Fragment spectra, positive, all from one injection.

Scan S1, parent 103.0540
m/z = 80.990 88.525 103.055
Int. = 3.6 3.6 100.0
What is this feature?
Ion formula probably C8H7+. Possibly formed in the source. Elutes at 0.7 min.

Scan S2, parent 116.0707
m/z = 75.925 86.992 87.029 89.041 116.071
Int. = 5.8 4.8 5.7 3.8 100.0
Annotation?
Ion formula probably C5H10NO2+. Elutes at 0.9 min.

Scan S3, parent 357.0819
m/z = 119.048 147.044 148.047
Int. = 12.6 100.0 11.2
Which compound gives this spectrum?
[M+H]+ of C15H16O10; probably Coumaroyl + C6H9O8, O=C(C=Cc1ccc(O)cc1)OC(C(=O)O)C(O)C(O)C(O)C(=O)O or a near isomer. Confidence 0.84. Elutes at 1.2 min.
Peak formulas, by exact mass: m/z 119.048 C8H7O+; m/z 147.044 C9H7O2+
Chance of each structure for C15H16O10 [M+H]+: Coumaroyl + C6H9O8, O=C(C=Cc1ccc(O)cc1)OC(C(=O)O)C(O)C(O)C(O)C(=O)O, p=40%; not listed, p=60%

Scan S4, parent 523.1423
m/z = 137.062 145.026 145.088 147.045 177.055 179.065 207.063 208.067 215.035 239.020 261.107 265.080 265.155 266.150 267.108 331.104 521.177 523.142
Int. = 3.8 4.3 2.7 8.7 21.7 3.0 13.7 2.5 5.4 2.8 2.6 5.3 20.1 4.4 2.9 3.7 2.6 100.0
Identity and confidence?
C22H28NaO13+; most likely C22H28O13 as [M+Na]+. No structure assigned. This scan alone may not settle the call. Confidence 0.75. Elutes at 1.4 min.
Peak formulas, by exact mass: m/z 145.026 C7H6NaO2+; m/z 147.045 C9H7O2+; m/z 177.055 C10H9O3+; m/z 207.063 C9H12NaO4+; m/z 215.035 C12H7O4+; m/z 265.155 C17H22NaO+; m/z 267.108 C10H19O8+; m/z 331.104 C14H19O9+ loss of C8H9NaO4; m/z 523.142 C22H28NaO13+ (precursor)
Chance of each structure for C22H28O13 [M+Na]+: Cc1cc(=O)c2c(O)cc(OC3OC(C)C(OC4OC(CO)C(O)C(O)C4O)C(O)C3O)cc2o1, p=10%; not listed, p=90%

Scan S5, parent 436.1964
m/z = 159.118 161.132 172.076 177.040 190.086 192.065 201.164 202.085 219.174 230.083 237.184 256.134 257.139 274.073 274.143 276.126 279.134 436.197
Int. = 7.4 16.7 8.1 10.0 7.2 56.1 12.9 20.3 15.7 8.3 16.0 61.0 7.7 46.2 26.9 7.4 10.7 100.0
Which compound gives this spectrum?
Ion formula probably C22H30NO8+. Confidence 0.73. Elutes at 1.7 min.
Peak formulas, by exact mass: m/z 159.118 C12H15+; m/z 161.132 C12H17+; m/z 172.076 C11H10NO+; m/z 177.040 C6H9O6+; m/z 190.086 C11H12NO2+; m/z 192.065 C10H10NO3+; m/z 201.164 C15H21+; m/z 202.085 C12H12NO2+; m/z 219.174 C15H23O+; m/z 256.134 C16H18NO2+ loss of C6H12O6; m/z 274.143 C16H20NO3+ loss of C6H10O5; m/z 436.197 C22H30NO8+ (precursor)

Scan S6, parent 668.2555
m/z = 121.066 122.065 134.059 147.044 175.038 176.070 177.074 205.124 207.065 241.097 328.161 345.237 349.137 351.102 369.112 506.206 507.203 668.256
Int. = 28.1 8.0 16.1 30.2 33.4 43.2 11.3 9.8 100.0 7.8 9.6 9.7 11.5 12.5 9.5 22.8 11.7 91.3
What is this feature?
Ion formula probably C31H42NO15+. This scan alone may not settle the call. Confidence 0.77. Elutes at 1.7 min.
Peak formulas, by exact mass: m/z 134.059 C8H8NO+; m/z 147.044 C9H7O2+; m/z 176.070 C10H10NO2+; m/z 207.065 C11H11O4+; m/z 328.161 C12H26NO9+; m/z 349.137 C14H23NO9+•; m/z 351.102 C24H15O3+; m/z 507.203 C29H31O8+ loss of C2H11NO7; m/z 668.256 C31H42NO15+ (precursor)

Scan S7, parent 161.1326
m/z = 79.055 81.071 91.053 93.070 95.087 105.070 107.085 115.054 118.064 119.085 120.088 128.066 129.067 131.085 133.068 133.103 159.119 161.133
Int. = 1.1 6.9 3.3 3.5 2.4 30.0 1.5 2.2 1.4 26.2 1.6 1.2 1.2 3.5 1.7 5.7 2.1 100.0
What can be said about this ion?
The ion is C12H17+. This scan alone may not settle the call. Confidence 0.97. Elutes at 1.8 min.
Peak formulas, by exact mass: m/z 81.071 C6H9+ loss of C6H8; m/z 93.070 C7H9+ loss of C5H8; m/z 105.070 C8H9+ loss of C4H8; m/z 107.085 C8H11+ loss of C4H6; m/z 119.085 C9H11+ loss of C3H6; m/z 131.085 C10H11+ loss of C2H6; m/z 161.133 C12H17+ (precursor)

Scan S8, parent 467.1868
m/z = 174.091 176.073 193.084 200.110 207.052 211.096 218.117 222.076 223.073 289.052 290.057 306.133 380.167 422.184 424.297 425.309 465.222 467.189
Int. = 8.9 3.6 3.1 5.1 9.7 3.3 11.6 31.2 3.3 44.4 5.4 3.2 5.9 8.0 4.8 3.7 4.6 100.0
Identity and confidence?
No confident match or formula. Elutes at 1.8 min.

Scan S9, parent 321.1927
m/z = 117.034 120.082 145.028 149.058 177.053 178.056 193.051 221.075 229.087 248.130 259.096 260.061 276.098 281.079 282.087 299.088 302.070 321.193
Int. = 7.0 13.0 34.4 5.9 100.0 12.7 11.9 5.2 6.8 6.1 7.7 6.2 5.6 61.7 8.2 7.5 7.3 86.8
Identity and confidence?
C16H25N4O3+; most likely C16H24N4O3 as [M+H]+. No structure assigned. Likely class: Cinnamic acids and derivatives. Confidence 0.75. Elutes at 1.9 min.
Peak formulas, by exact mass: m/z 117.034 C8H5O+; m/z 120.082 C8H10N+; m/z 145.028 C9H5O2+ loss of C7H20N4O; m/z 177.053 C8H7N3O2+•; m/z 321.193 C16H25N4O3+ (precursor)
Chance of each structure for C16H24N4O3 [M+H]+: COc1cc(C=CC(=O)NCCCCCNC(=N)N)ccc1O (in silico), p=11%; not listed, p=89%

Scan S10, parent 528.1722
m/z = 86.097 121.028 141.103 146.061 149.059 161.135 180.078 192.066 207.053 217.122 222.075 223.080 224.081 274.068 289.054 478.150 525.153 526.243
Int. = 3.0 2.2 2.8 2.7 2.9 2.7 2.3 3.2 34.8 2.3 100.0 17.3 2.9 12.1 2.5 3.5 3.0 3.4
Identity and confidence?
Ion formula probably C23H30NO13+. This scan alone may not settle the call. Confidence 0.81. Elutes at 1.9 min.
Peak formulas, by exact mass: m/z 207.053 C10H9NO4+•; m/z 222.075 C11H12NO4+; m/z 274.068 C11H14O8+•

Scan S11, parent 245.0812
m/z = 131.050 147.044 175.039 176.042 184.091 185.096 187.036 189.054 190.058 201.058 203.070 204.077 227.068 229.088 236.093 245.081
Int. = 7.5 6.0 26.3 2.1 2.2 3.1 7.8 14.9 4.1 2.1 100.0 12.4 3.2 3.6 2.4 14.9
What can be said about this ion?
The ion is C14H13O4+. Likely class: Coumarins and derivatives. Confidence 1.00. Elutes at 2.1 min.
Peak formulas, by exact mass: m/z 131.050 C9H7O+ loss of C5H6O3; m/z 147.044 C9H7O2+ loss of C5H6O2; m/z 175.039 C10H7O3+ loss of C4H6O; m/z 189.054 C11H9O3+ loss of C3H4O; m/z 203.070 C12H11O3+ loss of C2H2O; m/z 245.081 C14H13O4+ (precursor)
Chance of each structure for C14H14O5 [M+H-H2O]+: Khellactone, CC1(C)Oc2ccc3ccc(=O)oc3c2C(O)C1O, p=30%; CC1(C)Oc2c(ccc3ccc(=O)oc23)C(O)C1O, p=7%; not listed, p=63%

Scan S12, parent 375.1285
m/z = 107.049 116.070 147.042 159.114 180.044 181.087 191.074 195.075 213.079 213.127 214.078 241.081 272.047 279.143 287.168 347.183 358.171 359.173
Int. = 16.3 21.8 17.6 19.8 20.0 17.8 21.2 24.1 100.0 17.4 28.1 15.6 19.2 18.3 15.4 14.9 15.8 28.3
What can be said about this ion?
Ion formula probably C16H23O10+. This scan alone may not settle the call. Some main peaks are unassigned, so the spectrum may be mixed. Elutes at 2.3 min.

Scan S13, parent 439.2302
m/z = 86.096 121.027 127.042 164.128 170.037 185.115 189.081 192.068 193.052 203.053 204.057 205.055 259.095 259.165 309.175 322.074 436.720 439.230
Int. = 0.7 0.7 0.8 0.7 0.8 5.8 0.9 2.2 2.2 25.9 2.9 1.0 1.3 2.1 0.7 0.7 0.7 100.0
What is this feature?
Ion formula probably C21H36NaO8+. This scan alone may not settle the call. Confidence 0.82. Elutes at 2.4 min.
Peak formulas, by exact mass: m/z 185.115 C8H18NaO3+; m/z 203.053 C6H12NaO6+; m/z 439.230 C21H36NaO8+ (precursor)

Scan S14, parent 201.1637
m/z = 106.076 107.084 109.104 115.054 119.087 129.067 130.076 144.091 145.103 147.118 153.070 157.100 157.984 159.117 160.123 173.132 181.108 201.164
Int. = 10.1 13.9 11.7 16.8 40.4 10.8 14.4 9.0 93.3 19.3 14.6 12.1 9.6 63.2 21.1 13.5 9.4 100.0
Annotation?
The ion is C15H21+. Elutes at 2.5 min.

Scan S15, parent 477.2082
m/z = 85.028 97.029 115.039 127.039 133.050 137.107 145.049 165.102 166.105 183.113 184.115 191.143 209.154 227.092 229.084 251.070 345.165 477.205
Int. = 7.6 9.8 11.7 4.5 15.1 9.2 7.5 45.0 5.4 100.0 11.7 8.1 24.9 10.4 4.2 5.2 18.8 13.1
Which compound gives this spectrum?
Mass differences fit C5H8O4 to 345.165. By mass alone: 137.107 C8H13N2+, 115.039 C5H7O3+, 97.029 C5H5O2+, 85.028 C4H5O2+. Elutes at 2.5 min.

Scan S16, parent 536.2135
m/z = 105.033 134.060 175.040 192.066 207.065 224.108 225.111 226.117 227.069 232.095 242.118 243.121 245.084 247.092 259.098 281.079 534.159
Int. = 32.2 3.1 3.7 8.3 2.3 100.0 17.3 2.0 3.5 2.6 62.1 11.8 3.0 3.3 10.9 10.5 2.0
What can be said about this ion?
Ion formula probably C26H34NO11+. Confidence 0.68. Elutes at 2.6 min.
Peak formulas, by exact mass: m/z 105.033 C7H5O+; m/z 192.066 C10H10NO3+; m/z 224.108 C15H14NO+; m/z 242.118 C15H16NO2+; m/z 259.098 C15H15O4+

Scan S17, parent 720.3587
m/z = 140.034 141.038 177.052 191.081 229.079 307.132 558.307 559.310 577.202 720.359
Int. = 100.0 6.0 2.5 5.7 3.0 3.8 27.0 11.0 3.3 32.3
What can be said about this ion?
Mass differences fit C6H10O5 to 558.307. By mass alone: 140.034 C6H6NO3+. Elutes at 2.7 min.

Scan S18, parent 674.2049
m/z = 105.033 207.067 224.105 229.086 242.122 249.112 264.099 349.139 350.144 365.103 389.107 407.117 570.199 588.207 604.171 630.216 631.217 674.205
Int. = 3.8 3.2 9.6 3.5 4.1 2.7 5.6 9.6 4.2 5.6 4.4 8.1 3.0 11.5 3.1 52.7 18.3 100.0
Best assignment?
Ion formula probably C30H37NNaO15+. This ion alone may not settle the call. Confidence 0.52. Elutes at 2.7 min.
Peak formulas, by exact mass: m/z 105.033 C7H5O+; m/z 224.105 C13H15NNaO+; m/z 229.086 C14H13O3+; m/z 249.112 C14H17O4+; m/z 264.099 C15H15NNaO2+; m/z 365.103 C21H17O6+; m/z 570.199 C29H32NO11+ loss of CH5NaO4; m/z 630.216 C29H37NNaO13+ loss of CO2; m/z 674.205 C30H37NNaO15+ (precursor)

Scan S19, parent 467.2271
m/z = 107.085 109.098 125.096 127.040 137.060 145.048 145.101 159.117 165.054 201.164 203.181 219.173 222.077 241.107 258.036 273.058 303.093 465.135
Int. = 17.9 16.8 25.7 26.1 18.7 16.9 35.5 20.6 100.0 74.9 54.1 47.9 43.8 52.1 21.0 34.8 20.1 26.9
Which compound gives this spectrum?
Ion formula probably C24H35O9+. This scan alone may not settle the call. Confidence 0.80. Elutes at 2.7 min.
Peak formulas, by exact mass: m/z 107.085 C8H11+; m/z 125.096 C8H13O+; m/z 127.040 C6H7O3+; m/z 137.060 C8H9O2+; m/z 145.101 C11H13+; m/z 159.117 C12H15+; m/z 165.054 C9H9O3+; m/z 201.164 C15H21+; m/z 219.173 C15H23O+; m/z 241.107 C12H17O5+; m/z 258.036 C10H10O8+•

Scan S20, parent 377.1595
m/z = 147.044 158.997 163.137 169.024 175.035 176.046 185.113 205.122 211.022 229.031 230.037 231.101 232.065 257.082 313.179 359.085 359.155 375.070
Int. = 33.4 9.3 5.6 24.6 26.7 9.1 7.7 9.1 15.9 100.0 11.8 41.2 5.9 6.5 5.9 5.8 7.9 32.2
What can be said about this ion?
C20H25O7+; most likely C20H24O7 as [M+H]+. No structure assigned. Some main peaks are unassigned, so the spectrum may be mixed. Elutes at 2.8 min.

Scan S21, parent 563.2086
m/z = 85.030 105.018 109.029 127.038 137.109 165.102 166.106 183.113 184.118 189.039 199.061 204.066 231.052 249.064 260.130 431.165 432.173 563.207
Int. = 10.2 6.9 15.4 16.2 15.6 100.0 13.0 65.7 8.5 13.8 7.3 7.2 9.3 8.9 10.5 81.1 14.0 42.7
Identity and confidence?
Mass differences fit C5H8O4 to 431.165. By mass alone: 165.102 C9H13N2O+, 109.029 C6H5O2+, 105.018 C3H5O4+. Formula candidates: C27H30F3N4O6+, score 0.19. Elutes at 3.0 min.

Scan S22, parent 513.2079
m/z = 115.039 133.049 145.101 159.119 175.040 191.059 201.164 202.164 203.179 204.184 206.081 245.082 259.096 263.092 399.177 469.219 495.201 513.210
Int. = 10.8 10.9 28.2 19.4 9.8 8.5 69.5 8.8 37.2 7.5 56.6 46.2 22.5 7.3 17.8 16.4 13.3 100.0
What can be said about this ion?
C26H34NaO9+; most likely C26H34O9 as [M+Na]+. No structure assigned. Confidence 0.87. Elutes at 3.0 min.
Peak formulas, by exact mass: m/z 115.039 C5H7O3+; m/z 133.049 C5H9O4+; m/z 145.101 C11H13+; m/z 175.040 C10H7O3+; m/z 201.164 C15H21+; m/z 203.179 C15H23+; m/z 245.082 C14H13O4+; m/z 259.096 C15H15O4+; m/z 263.092 C14H15O5+; m/z 399.177 C21H28NaO6+ loss of C5H6O3; m/z 469.219 C25H34NaO7+ loss of CO2; m/z 495.201 C26H32NaO8+ loss of H2O; m/z 513.210 C26H34NaO9+ (precursor)

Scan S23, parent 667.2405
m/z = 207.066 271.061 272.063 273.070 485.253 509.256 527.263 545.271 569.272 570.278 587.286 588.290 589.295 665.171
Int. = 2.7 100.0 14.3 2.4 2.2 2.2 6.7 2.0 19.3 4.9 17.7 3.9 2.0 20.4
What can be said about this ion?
C30H44NaO13S+; most likely C30H44O13S as [M+Na]+. No structure assigned. This ion alone may not settle the call. Confidence 0.73. Elutes at 3.2 min.
Peak formulas, by exact mass: m/z 569.272 C30H42NaO9+ loss of H2O4S

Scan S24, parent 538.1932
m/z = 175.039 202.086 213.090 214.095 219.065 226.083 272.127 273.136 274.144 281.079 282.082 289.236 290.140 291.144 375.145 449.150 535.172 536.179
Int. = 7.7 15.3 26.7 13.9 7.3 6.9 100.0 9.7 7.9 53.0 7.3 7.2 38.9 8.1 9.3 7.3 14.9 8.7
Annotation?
Ion formula probably C25H32NO12+. This scan alone may not settle the call. Confidence 0.79. Elutes at 3.2 min.
Peak formulas, by exact mass: m/z 175.039 C10H7O3+; m/z 202.086 C12H12NO2+; m/z 213.090 C14H13O2+; m/z 219.065 C12H11O4+; m/z 272.127 C16H18NO3+; m/z 274.144 C16H20NO3+; m/z 281.079 C17H13O4+; m/z 290.140 C16H20NO4+; m/z 375.145 C20H23O7+ loss of C5H9NO5

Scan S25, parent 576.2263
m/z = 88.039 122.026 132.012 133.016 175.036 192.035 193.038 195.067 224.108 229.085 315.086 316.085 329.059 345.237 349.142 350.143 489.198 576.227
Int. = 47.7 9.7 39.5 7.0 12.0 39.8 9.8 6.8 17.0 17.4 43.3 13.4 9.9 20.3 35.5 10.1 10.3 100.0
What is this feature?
By mass alone: 88.039 C3H6NO2+. Elutes at 3.3 min.

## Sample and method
Organism or sample type: Citrus sinensis
Instrument: maXis 4G
Preparation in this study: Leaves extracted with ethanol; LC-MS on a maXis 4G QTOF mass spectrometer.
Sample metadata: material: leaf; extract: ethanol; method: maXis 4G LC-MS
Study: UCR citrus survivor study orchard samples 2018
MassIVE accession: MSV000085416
